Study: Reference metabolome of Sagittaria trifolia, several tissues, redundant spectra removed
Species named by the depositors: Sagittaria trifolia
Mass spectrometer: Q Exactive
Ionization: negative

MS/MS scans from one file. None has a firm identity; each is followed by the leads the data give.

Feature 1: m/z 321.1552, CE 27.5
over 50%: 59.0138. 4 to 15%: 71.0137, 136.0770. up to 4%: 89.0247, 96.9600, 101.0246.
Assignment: C14H25O8-; most likely C14H26O8 as [M-H]-. No structure assigned. (p = 0.71).
Fragment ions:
- 59.0138 = C2H3O2-
- 71.0137 = C3H3O2-

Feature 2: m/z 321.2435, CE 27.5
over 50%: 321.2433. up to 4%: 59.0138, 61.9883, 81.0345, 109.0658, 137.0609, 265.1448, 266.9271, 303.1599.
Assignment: Composition C20H33O3-; not identified further.

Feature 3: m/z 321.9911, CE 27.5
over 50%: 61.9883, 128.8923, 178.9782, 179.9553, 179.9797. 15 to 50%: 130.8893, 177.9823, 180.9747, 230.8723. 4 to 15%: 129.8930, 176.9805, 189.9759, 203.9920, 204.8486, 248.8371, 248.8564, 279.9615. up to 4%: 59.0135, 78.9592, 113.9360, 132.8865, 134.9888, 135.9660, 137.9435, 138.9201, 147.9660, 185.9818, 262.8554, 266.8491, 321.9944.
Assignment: Reads as inorganic or metal-containing ion. (p = 0.65)

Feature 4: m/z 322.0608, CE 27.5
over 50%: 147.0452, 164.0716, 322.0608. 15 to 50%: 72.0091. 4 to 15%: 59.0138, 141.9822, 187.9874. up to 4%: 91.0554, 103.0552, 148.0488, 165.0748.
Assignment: Tentative formulas, best first: C11H16NO8S-, score 0.68. If right, neutral C11H17NO8S, [M-H]-. If C11H16NO8S-: fragments: 187.9874 C2H6NO7S-, 164.0716 C9H10NO2-, 147.0452 C9H7O2-, 141.9822 CH4NO5S-, 72.0091 C2H2NO2-, 59.0138 C2H3O2-.

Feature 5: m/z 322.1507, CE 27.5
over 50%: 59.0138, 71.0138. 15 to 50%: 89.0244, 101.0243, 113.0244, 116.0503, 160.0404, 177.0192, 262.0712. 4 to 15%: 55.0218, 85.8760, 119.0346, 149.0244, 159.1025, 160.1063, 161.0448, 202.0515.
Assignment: Low-mass fragments fit 159.1025 C8H15O3-, 116.0503 C8H6N-, 113.0244 C5H5O3-, 101.0243 C4H5O3-, 89.0244 C3H5O3-, 71.0138 C3H3O2-, 59.0138 C2H3O2-.

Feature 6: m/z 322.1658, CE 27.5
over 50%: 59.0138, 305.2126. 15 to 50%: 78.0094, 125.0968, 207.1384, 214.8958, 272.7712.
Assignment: Ion formula probably C17H24NO5-.

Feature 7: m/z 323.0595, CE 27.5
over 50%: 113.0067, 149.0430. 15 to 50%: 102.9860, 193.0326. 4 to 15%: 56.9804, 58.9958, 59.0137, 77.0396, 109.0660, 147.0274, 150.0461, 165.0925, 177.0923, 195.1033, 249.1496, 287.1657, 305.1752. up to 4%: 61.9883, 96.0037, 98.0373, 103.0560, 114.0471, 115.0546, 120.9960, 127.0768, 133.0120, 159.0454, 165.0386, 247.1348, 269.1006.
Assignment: Tentative formulas, best first: C15H15O6S-, score 0.90. If right, neutral C15H16O6S, [M-H]-. If C15H15O6S-: fragments: 193.0326 C10H9O2S-, 177.0923 C11H13O2-, 149.0430 C9H9S-, 147.0274 C9H7S-, 113.0067 C5H5OS-, 109.0660 C7H9O-, 102.9860 C3H3O2S-, 77.0396 C6H5-, 59.0137 C2H3O2-, 58.9958 C2H3S-, 56.9804 C2HS-.

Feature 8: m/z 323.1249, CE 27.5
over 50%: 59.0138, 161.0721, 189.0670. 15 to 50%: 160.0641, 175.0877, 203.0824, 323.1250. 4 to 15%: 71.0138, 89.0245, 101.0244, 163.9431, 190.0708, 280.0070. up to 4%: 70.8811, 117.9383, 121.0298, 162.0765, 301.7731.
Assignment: Likely Quinoxalinedione + 2Methyl +, Cc1cc2[nH]c(=O)c(=O)n(CC(O)C(O)C(O)CO)c2cc1C (C15H20N2O6, [M-H]-). Class: Diazanaphthalenes. (p = 0.83).
Fragment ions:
- 59.0138 = C2H3O2-
- 71.0138 = C3H3O2-
- 89.0245 = C3H5O3-
- 101.0244 = C4H5O3-
- 160.0641 = C9H8N2O-•
- 161.0721 = C9H9N2O- (C6H10O5 lost)
- 175.0877 = C10H11N2O- (C5H8O5 lost)
- 189.0670 = C10H9N2O2- (C5H10O4 lost)
- 203.0824 = C11H11N2O2- (C4H8O4 lost)
- 323.1250 = precursor
Structure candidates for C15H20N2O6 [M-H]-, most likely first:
- 0.83 Quinoxalinedione + 2Methyl +, Cc1cc2[nH]c(=O)c(=O)n(CC(O)C(O)C(O)CO)c2cc1C
- 0.17 something else

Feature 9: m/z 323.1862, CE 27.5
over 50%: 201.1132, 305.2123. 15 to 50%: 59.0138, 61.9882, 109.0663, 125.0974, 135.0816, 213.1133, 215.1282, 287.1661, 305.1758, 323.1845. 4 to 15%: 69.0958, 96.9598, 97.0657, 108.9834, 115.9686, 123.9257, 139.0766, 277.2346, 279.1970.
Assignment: Composition C18H27O5-; not identified further. (p = 0.91).
Fragment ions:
- 59.0138 = C2H3O2-
- 97.0657 = C6H9O-
- 109.0663 = C7H9O-
- 125.0974 = C8H13O- (C10H14O4 lost)
- 135.0816 = C9H11O- (C9H16O4 lost)
- 139.0766 = C8H11O2- (C10H16O3 lost)
- 201.1132 = C10H17O4- (C8H10O lost)
- 213.1133 = C11H17O4- (C7H10O lost)
- 215.1282 = C11H19O4- (C7H8O lost)
- 279.1970 = C17H27O3- (CO2 lost)
- 287.1661 = C18H23O3- (2 H2O lost)
- 305.1758 = C18H25O4- (H2O lost)
- 323.1845 = precursor

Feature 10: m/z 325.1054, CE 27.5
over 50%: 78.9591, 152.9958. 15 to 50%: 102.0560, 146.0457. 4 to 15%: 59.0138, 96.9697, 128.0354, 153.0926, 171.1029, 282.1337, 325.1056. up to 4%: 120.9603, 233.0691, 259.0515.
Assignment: C12H22O8P-; most likely C12H23O8P as [M-H]-. No structure assigned. Class: Glycerophospholipids. (p = 0.95).
Fragment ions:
- 59.0138 = C2H3O2-
- 78.9591 = O3P-
- 96.9697 = H2O4P-
- 152.9958 = C3H6O5P- (C9H16O3 lost)
- 153.0926 = C9H13O2- (C3H9O6P lost)
- 171.1029 = C9H15O3- (C3H7O5P lost)
- 325.1056 = precursor

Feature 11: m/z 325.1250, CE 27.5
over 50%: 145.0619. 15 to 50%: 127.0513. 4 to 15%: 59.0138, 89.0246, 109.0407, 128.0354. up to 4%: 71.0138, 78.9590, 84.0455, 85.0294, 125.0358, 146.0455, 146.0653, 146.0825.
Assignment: Tentative formulas, best first: C11H21N2O9-, score 0.79. If C11H21N2O9-: fragments: 145.0619 C5H9N2O3-, 128.0354 C5H6NO3-, 127.0513 C5H7N2O2-, 109.0407 C5H5N2O-, 89.0246 C3H5O3-, 59.0138 C2H3O2-. Precursor loses C6H12O6 to 145.0619.

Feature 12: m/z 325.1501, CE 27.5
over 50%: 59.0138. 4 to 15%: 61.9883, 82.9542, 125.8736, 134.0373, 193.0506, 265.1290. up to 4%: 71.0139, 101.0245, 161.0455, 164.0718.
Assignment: Ion formula probably C13H25O9-. (p = 0.81).
Fragment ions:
- 59.0138 = C2H3O2-
- 193.0506 = C10H9O4- (C3H16O5 lost)
- 265.1290 = C11H21O7- (C2H4O2 lost)

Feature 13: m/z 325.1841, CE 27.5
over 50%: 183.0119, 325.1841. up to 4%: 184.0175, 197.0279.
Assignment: [M-H]- of C18H30O3S; a weak lead is 4-dodecan-6-ylbenzenesulfonic acid, CCCCCCC(CCCCC)c1ccc(S(=O)(=O)O)cc1 or something close to it. Class: Benzene and substituted derivatives. (p = 0.52).
Fragment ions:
- 183.0119 = C8H7O3S- (C10H22 lost)
- 325.1841 = precursor
Structure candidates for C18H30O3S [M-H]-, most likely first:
- 0.30 4-dodecan-3-ylbenzenesulfonic acid, CCCCCCCCCC(CC)c1ccc(S(=O)(=O)O)cc1
- 0.09 4-dodecan-2-ylbenzenesulfonic acid, CCCCCCCCCCC(C)c1ccc(S(=O)(=O)O)cc1
- 0.03 4-dodecan-6-ylbenzenesulfonic acid, CCCCCCC(CCCCC)c1ccc(S(=O)(=O)O)cc1
- 0.03 4-(4,6,8-trimethylnonan-3-yl)benzenesulfonic acid, CCC(c1ccc(S(=O)(=O)O)cc1)C(C)CC(C)CC(C)C
- 0.55 something else

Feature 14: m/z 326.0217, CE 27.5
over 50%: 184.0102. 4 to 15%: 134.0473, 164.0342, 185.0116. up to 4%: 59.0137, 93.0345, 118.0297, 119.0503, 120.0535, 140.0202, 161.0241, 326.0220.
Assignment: Tentative formulas, best first: C13H7F3N3O2S-, score 0.55. If right, neutral C13H8F3N3O2S, [M-H]-.

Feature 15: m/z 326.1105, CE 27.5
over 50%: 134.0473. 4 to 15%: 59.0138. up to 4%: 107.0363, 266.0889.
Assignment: Likely Adenosine, Nc1ncnc2c1ncn2C1OC(CO)C(O)C1O (C10H13N5O4, [M+CH3COO]-). Class: Purine nucleosides. (p = 0.72).
Fragment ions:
- 59.0138 = C2H3O2-
- 134.0473 = C5H4N5- deprotonated adenine
Structure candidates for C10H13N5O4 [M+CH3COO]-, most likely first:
- 0.72 Adenosine, Nc1ncnc2c1ncn2C1OC(CO)C(O)C1O
- 0.28 something else

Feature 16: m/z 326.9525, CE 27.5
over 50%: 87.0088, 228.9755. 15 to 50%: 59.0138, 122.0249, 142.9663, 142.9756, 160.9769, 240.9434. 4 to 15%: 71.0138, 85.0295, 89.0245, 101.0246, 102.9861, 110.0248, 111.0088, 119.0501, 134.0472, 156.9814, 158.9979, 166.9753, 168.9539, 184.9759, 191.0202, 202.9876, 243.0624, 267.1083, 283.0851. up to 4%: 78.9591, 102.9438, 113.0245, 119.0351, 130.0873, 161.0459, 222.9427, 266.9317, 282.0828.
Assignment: Precursor loses H3PO4 to 228.9755. Low-mass fragments fit 119.0501 C8H7O-, 111.0088 C5H3O3-, 110.0248 C5H4NO2-, 101.0246 C4H5O3-, 89.0245 C3H5O3-, 87.0088 C3H3O3-, 85.0295 C4H5O2-, 71.0138 C3H3O2-, 59.0138 C2H3O2-.
